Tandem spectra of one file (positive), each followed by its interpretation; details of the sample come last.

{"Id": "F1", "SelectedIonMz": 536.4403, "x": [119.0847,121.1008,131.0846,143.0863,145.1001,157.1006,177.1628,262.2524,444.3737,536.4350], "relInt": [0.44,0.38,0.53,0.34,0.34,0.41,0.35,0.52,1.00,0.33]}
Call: Fragments with one fitting formula: 157.1006 C12H13+, 131.0846 C10H11+, 121.1008 C9H13+, 119.0847 C9H11+. No confident formula. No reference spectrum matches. It comes off at 500 s.

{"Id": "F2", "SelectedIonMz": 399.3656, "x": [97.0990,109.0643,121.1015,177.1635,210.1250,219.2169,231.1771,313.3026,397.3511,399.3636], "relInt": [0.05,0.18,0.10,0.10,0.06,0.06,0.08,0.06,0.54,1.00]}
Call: Fragments with one fitting formula: 121.1015 C9H13+. Tentative formulas, best first: C25H51OS+ 0.09. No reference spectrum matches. It comes off at 502 s.

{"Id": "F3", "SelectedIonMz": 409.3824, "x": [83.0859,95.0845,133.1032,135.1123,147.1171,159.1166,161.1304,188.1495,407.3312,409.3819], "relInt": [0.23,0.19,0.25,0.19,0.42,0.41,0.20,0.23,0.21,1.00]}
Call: Tentative composition C30H49+. It comes off at 503 s.

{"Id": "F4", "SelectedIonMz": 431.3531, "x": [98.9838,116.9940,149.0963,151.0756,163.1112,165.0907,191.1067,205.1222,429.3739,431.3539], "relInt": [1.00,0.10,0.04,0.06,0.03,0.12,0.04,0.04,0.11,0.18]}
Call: Tentative composition C28H47O3+. This scan alone may not settle the call. Much of the strong signal is not assigned to this ion. It comes off at 500 s.

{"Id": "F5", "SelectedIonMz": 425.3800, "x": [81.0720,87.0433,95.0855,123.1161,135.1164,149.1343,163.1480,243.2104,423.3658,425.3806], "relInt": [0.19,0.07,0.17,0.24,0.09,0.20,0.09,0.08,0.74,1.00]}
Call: Fragments with one fitting formula: 163.1480 C12H19+, 135.1164 C10H15+, 123.1161 C9H15+, 95.0855 C7H11+, 87.0433 C4H7O2+. No confident formula. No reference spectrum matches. It comes off at 502 s.

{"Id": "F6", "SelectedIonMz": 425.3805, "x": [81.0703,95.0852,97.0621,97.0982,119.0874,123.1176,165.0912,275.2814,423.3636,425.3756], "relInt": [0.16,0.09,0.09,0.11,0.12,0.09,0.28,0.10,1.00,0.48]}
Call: Tentative composition C30H49O+. This scan alone may not settle the call. It comes off at 499 s.

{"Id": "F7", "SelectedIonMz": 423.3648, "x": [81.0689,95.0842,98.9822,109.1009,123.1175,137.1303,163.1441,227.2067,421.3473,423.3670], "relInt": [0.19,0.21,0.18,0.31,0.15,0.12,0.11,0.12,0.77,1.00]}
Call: Fragments with one fitting formula: 163.1441 C7H19N2O2+, 123.1175 C9H15+, 109.1009 C8H13+, 81.0689 C6H9+. No confident formula. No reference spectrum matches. It comes off at 503 s.

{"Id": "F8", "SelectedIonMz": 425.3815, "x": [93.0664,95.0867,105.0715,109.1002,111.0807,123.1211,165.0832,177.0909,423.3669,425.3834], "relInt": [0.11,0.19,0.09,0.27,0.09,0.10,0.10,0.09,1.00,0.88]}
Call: Fragments with one fitting formula: 111.0807 C7H11O+. No confident formula. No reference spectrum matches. It comes off at 498 s.

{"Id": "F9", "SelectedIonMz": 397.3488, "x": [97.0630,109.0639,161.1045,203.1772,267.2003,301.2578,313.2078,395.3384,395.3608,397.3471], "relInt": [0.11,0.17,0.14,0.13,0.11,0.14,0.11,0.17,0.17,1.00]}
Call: Tentative composition C28H45O+. This scan alone may not settle the call. It comes off at 503 s.

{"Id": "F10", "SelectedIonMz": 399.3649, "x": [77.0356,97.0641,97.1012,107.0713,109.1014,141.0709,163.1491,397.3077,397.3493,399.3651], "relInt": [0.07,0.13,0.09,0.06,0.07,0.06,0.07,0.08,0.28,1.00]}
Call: Fragments with one fitting formula: 109.1014 C8H13+, 97.1012 C7H13+. No confident formula. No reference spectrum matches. It comes off at 504 s.

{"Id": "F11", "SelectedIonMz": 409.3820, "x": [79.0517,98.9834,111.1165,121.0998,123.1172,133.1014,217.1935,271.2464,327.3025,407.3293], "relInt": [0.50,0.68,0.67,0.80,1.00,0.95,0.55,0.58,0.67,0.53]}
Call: The ion is C30H49+. This scan alone may not settle the call. It comes off at 505 s.

{"Id": "F12", "SelectedIonMz": 463.3912, "x": [81.0682,97.1021,98.9837,116.9933,170.1844,311.2899,449.4375,461.3766,461.4720,463.3934], "relInt": [0.05,0.06,1.00,0.15,0.04,0.05,0.04,0.10,0.06,0.16], "assignment": ["","","H4O4P+","","","","","","","precursor"]}
Call: Tentative composition C26H56O4P+. This scan alone may not settle the call. It comes off at 505 s.

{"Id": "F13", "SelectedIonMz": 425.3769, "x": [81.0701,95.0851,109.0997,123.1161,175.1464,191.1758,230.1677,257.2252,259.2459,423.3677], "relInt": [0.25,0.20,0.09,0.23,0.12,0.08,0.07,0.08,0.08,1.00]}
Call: Tentative composition C30H49O+. It comes off at 500 s.

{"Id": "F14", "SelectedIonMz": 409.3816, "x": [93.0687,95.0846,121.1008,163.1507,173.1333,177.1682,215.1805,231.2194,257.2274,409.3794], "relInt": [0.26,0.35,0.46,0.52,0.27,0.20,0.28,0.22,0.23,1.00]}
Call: Fragments with one fitting formula: 121.1008 C9H13+, 95.0846 C7H11+. No confident formula. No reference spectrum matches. It comes off at 502 s.

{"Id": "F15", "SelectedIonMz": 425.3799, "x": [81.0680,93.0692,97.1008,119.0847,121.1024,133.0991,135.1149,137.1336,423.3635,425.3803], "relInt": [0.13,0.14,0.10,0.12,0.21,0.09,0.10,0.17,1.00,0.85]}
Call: Fragments with one fitting formula: 119.0847 C9H11+, 97.1008 C7H13+, 93.0692 C7H9+. Tentative formulas, best first: C30H49O+ 0.25. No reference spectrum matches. It comes off at 501 s.

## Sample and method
Species: Homo sapiens
Acquired on: maXis
Study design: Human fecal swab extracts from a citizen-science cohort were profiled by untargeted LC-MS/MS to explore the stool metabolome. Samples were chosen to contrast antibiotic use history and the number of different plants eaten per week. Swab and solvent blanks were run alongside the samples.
Extract: 90% ethanol
Material: feces (swab extract)
Project: AMG 500 09202016
MassIVE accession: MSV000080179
